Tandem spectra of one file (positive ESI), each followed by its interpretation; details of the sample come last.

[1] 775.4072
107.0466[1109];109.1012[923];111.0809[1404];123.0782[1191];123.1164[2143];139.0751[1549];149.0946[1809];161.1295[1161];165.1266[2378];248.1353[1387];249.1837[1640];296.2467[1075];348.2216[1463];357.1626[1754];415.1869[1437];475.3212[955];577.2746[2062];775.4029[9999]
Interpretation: Tentative composition C36H64NaO16+. Another ion of the same compound would help confirm this. Estimated probability 0.66. Eluted at 735 s.
Assigned peaks: 107.0466 C5H8NaO+ | 109.1012 C8H13+ | 111.0809 C7H11O+ | 123.0782 C6H12NaO+ | 123.1164 C9H15+ | 139.0751 C8H11O2+ | 149.0946 C10H13O+ | 165.1266 C11H17O+ | 775.4029 C36H64NaO16+ precursor

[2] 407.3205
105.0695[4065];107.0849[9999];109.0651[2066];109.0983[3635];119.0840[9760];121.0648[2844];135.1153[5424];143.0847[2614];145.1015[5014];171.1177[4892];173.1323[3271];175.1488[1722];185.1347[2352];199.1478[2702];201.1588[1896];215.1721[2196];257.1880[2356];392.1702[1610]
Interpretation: Small ions: 173.1323 C13H17+, 145.1015 C11H13+, 107.0849 C8H11+, 105.0695 C8H9+. Eluted at 735 s.

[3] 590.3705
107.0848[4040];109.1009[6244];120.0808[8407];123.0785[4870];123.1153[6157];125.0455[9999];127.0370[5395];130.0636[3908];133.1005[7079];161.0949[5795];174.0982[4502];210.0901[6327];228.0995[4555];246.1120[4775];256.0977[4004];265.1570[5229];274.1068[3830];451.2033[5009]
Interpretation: Small ions: 120.0808 C8H10N+, 109.1009 C8H13+. Commonly read as 120.0808 (phenylalanine immonium), though other structures fit. Eluted at 736 s.

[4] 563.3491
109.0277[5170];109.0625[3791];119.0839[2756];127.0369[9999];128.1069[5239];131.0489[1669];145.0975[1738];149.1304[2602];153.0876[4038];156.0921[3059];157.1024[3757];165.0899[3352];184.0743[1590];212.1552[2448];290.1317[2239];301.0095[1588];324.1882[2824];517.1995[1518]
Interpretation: Not annotated. Eluted at 737 s.

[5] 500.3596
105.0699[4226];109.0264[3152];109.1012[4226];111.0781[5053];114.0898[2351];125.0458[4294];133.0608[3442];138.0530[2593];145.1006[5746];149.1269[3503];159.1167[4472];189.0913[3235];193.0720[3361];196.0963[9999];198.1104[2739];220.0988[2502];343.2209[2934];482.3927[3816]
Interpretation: Small ions: 159.1167 C12H15+, 149.1269 C6H17N2O2+, 145.1006 C11H13+, 109.1012 C8H13+, 105.0699 C8H9+. Eluted at 737 s.

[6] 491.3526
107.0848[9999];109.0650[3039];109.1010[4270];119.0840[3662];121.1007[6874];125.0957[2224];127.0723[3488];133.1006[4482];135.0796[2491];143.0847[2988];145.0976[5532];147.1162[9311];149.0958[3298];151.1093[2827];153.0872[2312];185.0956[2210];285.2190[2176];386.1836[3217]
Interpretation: Small ions: 147.1162 C11H15+, 109.1010 C8H13+. Eluted at 738 s.

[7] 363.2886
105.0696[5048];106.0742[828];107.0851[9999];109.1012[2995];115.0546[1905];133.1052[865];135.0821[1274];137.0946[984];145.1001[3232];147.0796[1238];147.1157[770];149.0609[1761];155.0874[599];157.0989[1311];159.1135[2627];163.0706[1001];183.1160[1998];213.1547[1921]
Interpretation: Tentative composition C23H39O3+. Estimated probability 0.70. Eluted at 739 s.
Assigned peaks: 105.0696 C8H9+ | 107.0851 C8H11+ | 109.1012 C8H13+ | 115.0546 C9H7+ | 137.0946 C9H13O+ | 145.1001 C11H13+ | 147.0796 C10H11O+ | 147.1157 C11H15+ | 183.1160 C14H15+

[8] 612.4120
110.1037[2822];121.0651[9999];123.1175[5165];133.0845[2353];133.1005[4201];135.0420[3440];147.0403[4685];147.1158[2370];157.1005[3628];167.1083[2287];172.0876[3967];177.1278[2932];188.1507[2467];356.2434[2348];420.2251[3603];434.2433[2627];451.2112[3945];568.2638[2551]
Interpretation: Small ions: 157.1005 C12H13+, 123.1175 C9H15+. Eluted at 741 s.

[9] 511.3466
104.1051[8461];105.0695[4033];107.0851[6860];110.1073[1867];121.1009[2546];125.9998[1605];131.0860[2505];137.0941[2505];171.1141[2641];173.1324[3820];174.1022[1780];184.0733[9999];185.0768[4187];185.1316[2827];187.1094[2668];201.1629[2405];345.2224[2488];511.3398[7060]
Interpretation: Small ions: 173.1324 C13H17+, 131.0860 C10H11+, 107.0851 C8H11+, 105.0695 C8H9+. Eluted at 742 s.

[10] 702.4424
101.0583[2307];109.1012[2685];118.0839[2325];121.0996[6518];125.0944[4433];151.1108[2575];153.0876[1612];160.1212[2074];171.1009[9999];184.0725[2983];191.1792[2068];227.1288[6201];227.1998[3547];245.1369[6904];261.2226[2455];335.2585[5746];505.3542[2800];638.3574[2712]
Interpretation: Small ions: 109.1012 C8H13+. Eluted at 744 s.

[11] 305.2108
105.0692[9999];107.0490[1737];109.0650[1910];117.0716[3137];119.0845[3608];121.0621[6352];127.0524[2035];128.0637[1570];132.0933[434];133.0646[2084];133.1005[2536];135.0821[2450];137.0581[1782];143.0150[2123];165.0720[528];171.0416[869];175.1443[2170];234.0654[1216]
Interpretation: Ion C19H29O3+, likely [M+H]+ of C19H28O3; structure open. Estimated probability 0.81. Eluted at 746 s.
Assigned peaks: 105.0692 C8H9+ | 107.0490 C7H7O+ | 109.0650 C7H9O+ | 119.0845 C9H11+ | 127.0524 C10H7+ | 133.0646 C9H9O+ | 137.0581 C8H9O2+
Ranked candidates for C19H28O3 [M+H]+: 39% 11beta,17beta-dihydroxyandrost-4-ene-3-one, CC12CCC(=O)C=C1CCC1C2C(O)CC2(C)C(O)CCC12 | 61% other

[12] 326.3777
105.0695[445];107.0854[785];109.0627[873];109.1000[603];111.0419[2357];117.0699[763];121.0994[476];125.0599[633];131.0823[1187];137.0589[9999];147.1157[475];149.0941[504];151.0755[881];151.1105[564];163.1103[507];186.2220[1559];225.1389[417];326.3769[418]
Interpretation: Small ions: 117.0699 C9H9+, 107.0854 C8H11+. Eluted at 746 s.

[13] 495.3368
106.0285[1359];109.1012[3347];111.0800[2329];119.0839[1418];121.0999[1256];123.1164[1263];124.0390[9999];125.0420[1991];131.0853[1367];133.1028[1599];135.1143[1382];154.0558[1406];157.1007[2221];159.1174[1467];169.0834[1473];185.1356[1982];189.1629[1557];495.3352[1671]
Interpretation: Small ions: 159.1174 C12H15+, 157.1007 C12H13+, 131.0853 C10H11+, 123.1164 C9H15+, 109.1012 C8H13+. Eluted at 746 s.

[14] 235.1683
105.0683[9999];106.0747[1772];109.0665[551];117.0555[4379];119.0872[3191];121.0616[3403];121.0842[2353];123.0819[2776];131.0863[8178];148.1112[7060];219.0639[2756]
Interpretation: Tentative composition C15H23O2+. Possibly formed in the source. Some main peaks are unassigned, so the spectrum may be mixed. Eluted at 749 s.

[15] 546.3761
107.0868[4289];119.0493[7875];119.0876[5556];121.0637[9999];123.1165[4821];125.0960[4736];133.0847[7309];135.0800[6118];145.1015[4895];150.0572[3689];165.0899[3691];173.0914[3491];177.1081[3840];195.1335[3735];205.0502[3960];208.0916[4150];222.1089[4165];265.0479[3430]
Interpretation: Small ions: 145.1015 C11H13+, 123.1165 C9H15+. Eluted at 750 s.

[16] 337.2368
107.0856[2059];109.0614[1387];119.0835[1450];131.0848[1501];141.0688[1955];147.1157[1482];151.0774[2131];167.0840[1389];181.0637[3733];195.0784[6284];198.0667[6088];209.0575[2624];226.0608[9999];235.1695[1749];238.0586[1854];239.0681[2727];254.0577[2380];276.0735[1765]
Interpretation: Tentative composition C20H33O4+. Some main peaks are unassigned, so the spectrum may be mixed. Eluted at 750 s.

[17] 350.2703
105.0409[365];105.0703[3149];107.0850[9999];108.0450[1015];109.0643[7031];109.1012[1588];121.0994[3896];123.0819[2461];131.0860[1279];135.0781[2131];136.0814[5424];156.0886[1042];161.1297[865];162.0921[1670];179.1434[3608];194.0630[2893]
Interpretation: Tentative composition C21H36NO3+. Estimated probability 0.73. Eluted at 751 s.
Assigned peaks: 105.0703 C8H9+ | 107.0850 C8H11+ | 108.0450 C6H6NO+ | 109.0643 C7H9O+ | 109.1012 C8H13+ | 131.0860 C10H11+ | 162.0921 C10H12NO+ | 179.1434 C12H19O+

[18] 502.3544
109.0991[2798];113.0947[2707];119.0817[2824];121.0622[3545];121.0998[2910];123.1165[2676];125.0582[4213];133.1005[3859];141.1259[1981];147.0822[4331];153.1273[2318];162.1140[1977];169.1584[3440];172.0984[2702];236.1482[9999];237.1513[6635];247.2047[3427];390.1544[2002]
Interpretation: Small ions: 123.1165 C9H15+. Eluted at 752 s.

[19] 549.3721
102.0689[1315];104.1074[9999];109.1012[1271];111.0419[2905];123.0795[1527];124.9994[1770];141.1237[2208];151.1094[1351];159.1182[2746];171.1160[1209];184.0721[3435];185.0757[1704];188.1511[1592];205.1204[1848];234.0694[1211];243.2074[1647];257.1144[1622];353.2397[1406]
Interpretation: Small ions: 109.1012 C8H13+, 104.1074 C5H14NO+. Commonly read as 104.1074 (choline), though other structures fit. Eluted at 753 s.

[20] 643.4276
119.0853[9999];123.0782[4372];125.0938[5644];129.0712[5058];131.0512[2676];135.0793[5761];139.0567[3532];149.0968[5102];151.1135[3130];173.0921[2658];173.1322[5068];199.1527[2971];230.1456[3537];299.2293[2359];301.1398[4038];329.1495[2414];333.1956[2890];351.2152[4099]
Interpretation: Small ions: 173.1322 C13H17+, 119.0853 C9H11+. Eluted at 753 s.

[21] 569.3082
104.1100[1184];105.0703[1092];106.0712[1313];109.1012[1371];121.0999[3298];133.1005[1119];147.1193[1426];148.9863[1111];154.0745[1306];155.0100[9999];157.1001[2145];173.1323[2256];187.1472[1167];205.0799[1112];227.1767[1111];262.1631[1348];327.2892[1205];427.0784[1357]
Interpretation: Small ions: 173.1323 C13H17+, 109.1012 C8H13+, 105.0703 C8H9+. Eluted at 754 s.

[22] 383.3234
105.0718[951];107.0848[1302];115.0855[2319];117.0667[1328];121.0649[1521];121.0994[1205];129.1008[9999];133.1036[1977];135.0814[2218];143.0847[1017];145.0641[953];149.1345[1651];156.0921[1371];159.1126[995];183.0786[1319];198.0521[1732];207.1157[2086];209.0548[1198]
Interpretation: Small ions: 115.0855 C5H11N2O+. Tentative formulas, best first: C22H43N2O3+ 0.10. Eluted at 754 s.

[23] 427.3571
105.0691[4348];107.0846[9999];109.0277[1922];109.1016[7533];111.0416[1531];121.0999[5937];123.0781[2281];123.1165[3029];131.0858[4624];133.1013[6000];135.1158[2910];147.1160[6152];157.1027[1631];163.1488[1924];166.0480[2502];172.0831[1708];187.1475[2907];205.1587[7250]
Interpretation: Tentative composition C29H47O2+. Estimated probability 0.86. Eluted at 754 s.
Assigned peaks: 105.0691 C8H9+ | 107.0846 C8H11+ | 109.0277 C6H5O2+ | 109.1016 C8H13+ | 123.1165 C9H15+ | 131.0858 C10H11+ | 135.1158 C10H15+ | 147.1160 C11H15+ | 163.1488 C12H19+ | 187.1475 C14H19+ | 205.1587 C14H21O+

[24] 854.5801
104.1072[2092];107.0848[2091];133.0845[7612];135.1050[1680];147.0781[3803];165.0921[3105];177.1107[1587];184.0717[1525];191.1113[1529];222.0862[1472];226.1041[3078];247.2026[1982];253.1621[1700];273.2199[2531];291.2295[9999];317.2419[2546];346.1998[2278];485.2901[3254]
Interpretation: Small ions: 104.1072 C5H14NO+. Commonly read as 104.1072 (choline), though other structures fit. Eluted at 755 s.

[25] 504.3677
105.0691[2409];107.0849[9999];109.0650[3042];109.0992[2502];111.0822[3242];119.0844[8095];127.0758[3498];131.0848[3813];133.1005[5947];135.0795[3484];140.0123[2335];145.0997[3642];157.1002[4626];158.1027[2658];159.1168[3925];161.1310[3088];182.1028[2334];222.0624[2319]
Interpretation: Tentative composition C30H50NO5+. Estimated probability 0.86. Eluted at 757 s.
Assigned peaks: 105.0691 C8H9+ | 107.0849 C8H11+ | 109.0650 C7H9O+ | 119.0844 C9H11+ | 127.0758 C7H11O2+ | 131.0848 C10H11+ | 135.0795 C9H11O+ | 145.0997 C11H13+ | 157.1002 C12H13+ | 159.1168 C12H15+ | 161.1310 C12H17+ | 182.1028 C6H16NO5+

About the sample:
Organism: Oldenlandia diffusa
MS platform: 6545 Q-TOF LC/MS
Preparation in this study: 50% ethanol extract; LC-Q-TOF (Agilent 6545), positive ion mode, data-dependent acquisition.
Material: herbal medicine (traditional Chinese medicine) extract
Extract: 50% ethanol
Project: TCM BHSSC 50% EtOH extract Positive ion data
Keywords: TCM, 50% EtOH extract
